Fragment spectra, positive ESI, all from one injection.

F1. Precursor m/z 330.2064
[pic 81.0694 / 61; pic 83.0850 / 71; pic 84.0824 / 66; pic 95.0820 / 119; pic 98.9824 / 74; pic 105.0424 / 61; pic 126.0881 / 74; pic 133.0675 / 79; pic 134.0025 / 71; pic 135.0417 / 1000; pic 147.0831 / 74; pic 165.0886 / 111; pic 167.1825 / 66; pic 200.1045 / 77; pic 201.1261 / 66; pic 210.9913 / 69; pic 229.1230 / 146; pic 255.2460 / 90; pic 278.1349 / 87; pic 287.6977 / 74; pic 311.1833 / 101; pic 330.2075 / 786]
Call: Ion formula probably C20H28NO3+. Some main peaks are unassigned, so the spectrum may be mixed. Observed at 283 s.

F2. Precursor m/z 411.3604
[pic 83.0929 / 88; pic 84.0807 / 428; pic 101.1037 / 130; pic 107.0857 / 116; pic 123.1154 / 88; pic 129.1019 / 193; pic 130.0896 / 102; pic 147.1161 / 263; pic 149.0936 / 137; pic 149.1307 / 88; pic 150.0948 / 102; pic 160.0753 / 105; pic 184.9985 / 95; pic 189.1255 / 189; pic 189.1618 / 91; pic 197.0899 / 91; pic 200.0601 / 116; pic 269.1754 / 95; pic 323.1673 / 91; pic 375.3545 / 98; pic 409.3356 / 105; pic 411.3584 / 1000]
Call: Ion formula probably C24H47N2O3+. A better scan would help confirm this. Observed at 284 s.

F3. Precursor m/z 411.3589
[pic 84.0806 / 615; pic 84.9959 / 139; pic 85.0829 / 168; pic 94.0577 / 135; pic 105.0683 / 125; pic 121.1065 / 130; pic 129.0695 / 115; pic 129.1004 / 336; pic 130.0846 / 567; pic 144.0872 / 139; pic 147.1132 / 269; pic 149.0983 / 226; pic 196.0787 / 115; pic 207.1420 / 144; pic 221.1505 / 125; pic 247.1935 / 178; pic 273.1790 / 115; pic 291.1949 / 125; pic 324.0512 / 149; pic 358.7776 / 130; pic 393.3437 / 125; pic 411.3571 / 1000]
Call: Ion C24H47N2O3+, likely [M+H]+ of C24H46N2O3; structure open. Some main peaks are unassigned, so the spectrum may be mixed. Observed at 284 s.

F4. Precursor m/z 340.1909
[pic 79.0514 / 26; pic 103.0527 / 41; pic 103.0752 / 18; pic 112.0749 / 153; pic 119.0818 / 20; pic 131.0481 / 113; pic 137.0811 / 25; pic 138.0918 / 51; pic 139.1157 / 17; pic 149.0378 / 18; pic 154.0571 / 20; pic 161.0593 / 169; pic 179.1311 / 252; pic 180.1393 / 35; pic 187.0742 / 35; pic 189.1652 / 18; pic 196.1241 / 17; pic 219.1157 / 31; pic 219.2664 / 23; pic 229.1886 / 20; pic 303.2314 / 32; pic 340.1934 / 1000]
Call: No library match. Formula: undetermined. By mass alone: 138.0918 C8H12NO+. Observed at 287 s.

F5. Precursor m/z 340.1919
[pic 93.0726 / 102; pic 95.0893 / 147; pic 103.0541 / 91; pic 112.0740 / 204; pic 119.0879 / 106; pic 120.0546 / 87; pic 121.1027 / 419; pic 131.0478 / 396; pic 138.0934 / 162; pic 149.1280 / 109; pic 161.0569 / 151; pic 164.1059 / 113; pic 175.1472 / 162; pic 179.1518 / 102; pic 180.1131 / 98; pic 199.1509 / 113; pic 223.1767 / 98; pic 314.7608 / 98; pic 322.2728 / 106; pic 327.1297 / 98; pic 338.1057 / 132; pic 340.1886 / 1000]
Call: Ion formula probably C21H26NO3+. A better scan would help confirm this. Observed at 288 s.

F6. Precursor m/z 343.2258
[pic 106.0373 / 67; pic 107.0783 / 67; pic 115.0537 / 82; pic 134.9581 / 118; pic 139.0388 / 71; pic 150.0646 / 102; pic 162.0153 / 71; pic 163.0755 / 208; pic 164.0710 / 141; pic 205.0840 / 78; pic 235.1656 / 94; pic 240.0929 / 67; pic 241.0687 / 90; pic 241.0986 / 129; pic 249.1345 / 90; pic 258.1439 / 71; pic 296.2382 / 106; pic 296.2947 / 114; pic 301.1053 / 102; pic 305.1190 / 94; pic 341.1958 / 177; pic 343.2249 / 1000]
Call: Ion formula probably C22H31O3+. Observed at 290 s.

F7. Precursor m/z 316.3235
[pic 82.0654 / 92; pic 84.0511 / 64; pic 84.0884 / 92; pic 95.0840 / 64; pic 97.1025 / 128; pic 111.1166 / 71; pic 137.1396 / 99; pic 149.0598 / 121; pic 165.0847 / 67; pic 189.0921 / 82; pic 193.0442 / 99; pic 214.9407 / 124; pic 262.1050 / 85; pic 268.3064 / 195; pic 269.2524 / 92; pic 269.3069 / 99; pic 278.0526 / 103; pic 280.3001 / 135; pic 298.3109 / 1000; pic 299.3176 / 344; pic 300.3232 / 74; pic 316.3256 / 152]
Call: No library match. Formula: undetermined. By mass alone: 111.1166 C8H15+, 82.0654 C5H8N+. Observed at 290 s.

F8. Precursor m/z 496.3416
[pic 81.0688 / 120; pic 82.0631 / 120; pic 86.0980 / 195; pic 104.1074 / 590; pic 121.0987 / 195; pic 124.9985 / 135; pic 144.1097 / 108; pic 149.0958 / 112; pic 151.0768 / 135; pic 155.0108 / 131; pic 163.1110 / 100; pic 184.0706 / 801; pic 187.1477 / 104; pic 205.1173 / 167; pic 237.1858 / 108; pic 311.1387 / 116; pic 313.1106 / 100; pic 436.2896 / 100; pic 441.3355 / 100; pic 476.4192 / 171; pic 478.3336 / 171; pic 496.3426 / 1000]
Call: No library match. Formula: undetermined. By mass alone: 104.1074 C5H14NO+. Observed at 291 s.

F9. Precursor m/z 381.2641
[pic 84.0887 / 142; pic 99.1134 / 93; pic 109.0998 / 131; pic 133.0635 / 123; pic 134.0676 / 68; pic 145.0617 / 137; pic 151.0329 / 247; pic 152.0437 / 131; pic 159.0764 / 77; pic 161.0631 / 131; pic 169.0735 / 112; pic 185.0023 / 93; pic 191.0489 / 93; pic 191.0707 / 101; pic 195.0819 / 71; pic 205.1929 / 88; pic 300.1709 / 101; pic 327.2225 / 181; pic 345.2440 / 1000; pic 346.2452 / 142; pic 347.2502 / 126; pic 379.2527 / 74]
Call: Ion formula probably C22H37O5+. Observed at 295 s.

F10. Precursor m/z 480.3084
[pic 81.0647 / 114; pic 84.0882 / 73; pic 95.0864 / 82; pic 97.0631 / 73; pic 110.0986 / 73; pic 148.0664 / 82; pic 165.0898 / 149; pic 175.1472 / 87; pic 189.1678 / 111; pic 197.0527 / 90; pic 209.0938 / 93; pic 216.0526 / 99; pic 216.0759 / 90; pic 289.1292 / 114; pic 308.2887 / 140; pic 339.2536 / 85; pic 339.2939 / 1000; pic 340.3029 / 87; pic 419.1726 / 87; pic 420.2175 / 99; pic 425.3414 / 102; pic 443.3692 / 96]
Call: Composition C23H47NO7P+; not identified further. Some main peaks are unassigned, so the spectrum may be mixed. Observed at 296 s.

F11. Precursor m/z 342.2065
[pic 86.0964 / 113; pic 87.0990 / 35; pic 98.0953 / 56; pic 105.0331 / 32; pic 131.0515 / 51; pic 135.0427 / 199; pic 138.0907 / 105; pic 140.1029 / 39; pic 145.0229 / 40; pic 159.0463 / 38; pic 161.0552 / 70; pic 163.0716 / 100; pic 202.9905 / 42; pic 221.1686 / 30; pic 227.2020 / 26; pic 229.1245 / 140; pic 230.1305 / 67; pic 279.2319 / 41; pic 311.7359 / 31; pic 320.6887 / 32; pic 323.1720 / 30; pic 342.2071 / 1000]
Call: Composition C21H28NO3+; not identified further. Observed at 298 s.

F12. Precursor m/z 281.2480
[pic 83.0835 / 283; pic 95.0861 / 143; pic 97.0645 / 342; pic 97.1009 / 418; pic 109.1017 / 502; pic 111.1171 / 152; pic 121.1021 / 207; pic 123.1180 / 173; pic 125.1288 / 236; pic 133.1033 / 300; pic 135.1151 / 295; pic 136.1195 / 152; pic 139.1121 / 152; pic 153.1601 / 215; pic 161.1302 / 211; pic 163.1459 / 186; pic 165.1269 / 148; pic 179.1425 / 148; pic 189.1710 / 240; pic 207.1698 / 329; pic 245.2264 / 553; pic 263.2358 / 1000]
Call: Composition C18H33O2+; not identified further. Observed at 299 s.

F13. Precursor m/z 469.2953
[pic 79.0533 / 81 "C6H7+"; pic 81.0675 / 90; pic 83.0851 / 93 "C6H11+"; pic 93.0705 / 90 "C7H9+"; pic 97.1001 / 59 "C7H13+"; pic 98.9840 / 306 "H4O4P+"; pic 115.9986 / 76; pic 131.0874 / 93; pic 133.1023 / 61; pic 137.0350 / 81 "C4H10O3P+"; pic 155.0101 / 1000 "C3H8O5P+"; pic 173.0192 / 269; pic 187.1462 / 61; pic 208.1165 / 88; pic 221.2296 / 68; pic 229.0504 / 137; pic 231.0607 / 73; pic 297.2939 / 125; pic 387.1628 / 64; pic 402.3015 / 59; pic 430.1992 / 71; pic 449.3379 / 68]
Call: Ion formula probably C22H46O8P+. A better scan would help confirm this. Estimated probability 0.62. Observed at 299 s.

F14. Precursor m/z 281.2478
[pic 81.0675 / 112; pic 83.0861 / 351 "C6H11+"; pic 95.0859 / 102 "C7H11+"; pic 97.1015 / 313 "C7H13+"; pic 98.1100 / 112; pic 123.1174 / 187 "C9H15+"; pic 125.1303 / 191; pic 133.0995 / 100; pic 137.1333 / 106; pic 149.1300 / 98; pic 163.1492 / 166; pic 165.1636 / 135 "C12H21+"; pic 175.1468 / 317; pic 193.1591 / 299 "C13H21O+ (C5H12O lost)"; pic 199.1684 / 102 "C12H23O2+ (C6H10 lost)"; pic 219.2118 / 193; pic 221.2226 / 143; pic 225.1831 / 189 "C14H25O2+ (C4H8 lost)"; pic 245.2260 / 815 "C18H29+ (2 H2O lost)"; pic 263.2371 / 1000 "C18H31O+ (H2O lost)"; pic 264.2400 / 307; pic 281.2508 / 409]
Call: Ion C18H33O2+, likely [M+H]+ of C18H32O2; structure open. Likely class: Fatty Acyls. Estimated probability 0.73. Observed at 300 s.

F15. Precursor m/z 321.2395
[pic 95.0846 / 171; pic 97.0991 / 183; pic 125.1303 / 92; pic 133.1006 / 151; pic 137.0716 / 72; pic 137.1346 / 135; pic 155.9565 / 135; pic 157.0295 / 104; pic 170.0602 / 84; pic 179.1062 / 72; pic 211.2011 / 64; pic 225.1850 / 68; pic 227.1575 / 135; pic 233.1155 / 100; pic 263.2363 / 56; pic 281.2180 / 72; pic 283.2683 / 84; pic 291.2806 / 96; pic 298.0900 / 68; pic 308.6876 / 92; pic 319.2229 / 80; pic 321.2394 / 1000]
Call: Ion formula probably C18H34NaO3+. A better scan would help confirm this. Observed at 302 s.

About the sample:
Sample origin: Homo sapiens
Acquired on: maXis
Run details: extract: methanol-water (1:1); material: feces; clinical group: liver cirrhosis; method: reverse phase C18, ESI positive, maXis II
Data set: twin study
